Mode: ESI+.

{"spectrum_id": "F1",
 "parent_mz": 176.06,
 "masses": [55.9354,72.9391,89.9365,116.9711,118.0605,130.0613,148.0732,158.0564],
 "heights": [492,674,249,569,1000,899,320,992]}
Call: Reads as inorganic or metal-containing ion. A better scan would help confirm this. Eluted at 5.1 min.

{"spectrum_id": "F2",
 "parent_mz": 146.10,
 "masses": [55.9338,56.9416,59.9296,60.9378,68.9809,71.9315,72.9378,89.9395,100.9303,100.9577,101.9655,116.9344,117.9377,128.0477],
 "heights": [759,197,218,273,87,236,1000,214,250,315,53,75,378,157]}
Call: Reads as inorganic or metal-containing ion. Eluted at 5.1 min.

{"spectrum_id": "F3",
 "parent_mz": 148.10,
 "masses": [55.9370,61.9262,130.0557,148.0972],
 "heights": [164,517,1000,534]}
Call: Reads as inorganic or metal-containing ion. A better scan would help confirm this. Eluted at 5.1 min.

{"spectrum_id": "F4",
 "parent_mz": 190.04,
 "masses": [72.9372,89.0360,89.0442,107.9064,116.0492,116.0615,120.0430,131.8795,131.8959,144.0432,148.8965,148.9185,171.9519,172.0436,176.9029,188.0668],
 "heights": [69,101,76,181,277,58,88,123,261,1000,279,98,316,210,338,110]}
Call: Reads as inorganic or metal-containing ion. A better scan would help confirm this. Eluted at 5.1 min.

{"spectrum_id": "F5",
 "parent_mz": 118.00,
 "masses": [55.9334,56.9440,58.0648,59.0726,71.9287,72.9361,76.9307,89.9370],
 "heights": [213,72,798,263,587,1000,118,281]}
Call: Reads as inorganic or metal-containing ion. Eluted at 5.1 min.

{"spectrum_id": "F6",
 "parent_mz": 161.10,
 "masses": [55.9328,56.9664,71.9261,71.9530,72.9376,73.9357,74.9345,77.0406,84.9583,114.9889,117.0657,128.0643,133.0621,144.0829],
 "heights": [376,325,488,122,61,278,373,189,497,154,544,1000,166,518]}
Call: Reads as inorganic or metal-containing ion. A better scan would help confirm this. Eluted at 5.1 min.

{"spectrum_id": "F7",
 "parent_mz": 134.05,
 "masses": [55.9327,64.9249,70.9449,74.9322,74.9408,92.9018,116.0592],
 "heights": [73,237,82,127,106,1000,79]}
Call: Reads as inorganic or metal-containing ion. Eluted at 5.1 min.

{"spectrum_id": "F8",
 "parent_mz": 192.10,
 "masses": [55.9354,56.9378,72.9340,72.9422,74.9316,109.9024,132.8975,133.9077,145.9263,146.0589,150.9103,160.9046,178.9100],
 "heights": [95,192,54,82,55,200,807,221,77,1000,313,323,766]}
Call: Reads as inorganic or metal-containing ion. Eluted at 5.1 min.

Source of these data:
Instrument: ABI Sciex 5600 TripleTOF
Run type: standard
Run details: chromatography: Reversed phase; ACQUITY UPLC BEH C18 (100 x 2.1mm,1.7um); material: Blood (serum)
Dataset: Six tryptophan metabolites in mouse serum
